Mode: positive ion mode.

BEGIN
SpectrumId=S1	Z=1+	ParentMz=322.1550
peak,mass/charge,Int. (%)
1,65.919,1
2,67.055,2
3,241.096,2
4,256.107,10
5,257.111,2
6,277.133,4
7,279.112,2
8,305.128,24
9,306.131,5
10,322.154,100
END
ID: Low-mass fragments fit 67.055 C5H7+. RT 4.1 min.

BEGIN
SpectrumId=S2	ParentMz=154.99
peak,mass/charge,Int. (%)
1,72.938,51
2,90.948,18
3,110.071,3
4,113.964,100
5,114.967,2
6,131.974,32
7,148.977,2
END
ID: Likely inorganic or metal-containing ion. RT 4.1 min.

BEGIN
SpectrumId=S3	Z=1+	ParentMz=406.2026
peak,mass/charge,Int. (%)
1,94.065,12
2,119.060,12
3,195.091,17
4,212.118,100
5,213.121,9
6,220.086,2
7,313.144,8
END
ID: Low-mass fragments fit 119.060 C7H7N2+, 94.065 C6H8N+. RT 4.1 min.

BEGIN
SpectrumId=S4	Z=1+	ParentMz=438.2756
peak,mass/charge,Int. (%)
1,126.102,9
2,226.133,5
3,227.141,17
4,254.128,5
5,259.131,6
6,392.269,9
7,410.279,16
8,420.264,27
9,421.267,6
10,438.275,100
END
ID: Unknown. RT 4.1 min.

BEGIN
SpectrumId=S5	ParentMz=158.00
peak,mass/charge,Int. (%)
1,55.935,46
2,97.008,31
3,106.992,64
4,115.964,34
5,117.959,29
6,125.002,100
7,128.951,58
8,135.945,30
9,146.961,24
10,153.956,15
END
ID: Likely inorganic or metal-containing ion. RT 4.1 min.

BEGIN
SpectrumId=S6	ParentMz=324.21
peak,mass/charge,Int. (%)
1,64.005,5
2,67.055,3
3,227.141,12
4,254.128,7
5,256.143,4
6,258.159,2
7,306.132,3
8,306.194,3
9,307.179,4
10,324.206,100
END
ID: Low-mass fragments fit 67.055 C5H7+. RT 4.1 min.

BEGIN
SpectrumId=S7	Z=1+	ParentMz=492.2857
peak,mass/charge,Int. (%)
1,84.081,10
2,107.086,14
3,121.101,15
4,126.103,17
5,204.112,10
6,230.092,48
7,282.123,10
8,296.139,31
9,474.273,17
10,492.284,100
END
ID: Low-mass fragments fit 121.101 C9H13+, 107.086 C8H11+, 84.081 C5H10N+. Often a marker: 84.081 (lysine or pipecolate immonium); isomers are possible. RT 4.1 min.

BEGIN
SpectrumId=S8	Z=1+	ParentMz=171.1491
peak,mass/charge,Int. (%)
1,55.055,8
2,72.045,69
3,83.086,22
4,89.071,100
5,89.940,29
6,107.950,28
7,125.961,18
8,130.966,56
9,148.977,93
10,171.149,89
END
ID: Low-mass fragments fit 89.071 C3H9N2O+, 83.086 C6H11+, 72.045 C3H6NO+, 55.055 C4H7+. RT 4.2 min.

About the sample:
Species: Euphorbiaceae
MS platform: Q-Exactive Plus
Preparation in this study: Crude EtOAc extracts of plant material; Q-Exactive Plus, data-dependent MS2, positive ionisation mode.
Material: plant crude extract
Method: Q-Exactive Plus, ddMS2, positive mode
Extract: ethyl acetate
Setting: New Caledonia
Project: New Caledonian Euphorbiaceae part1
Accession: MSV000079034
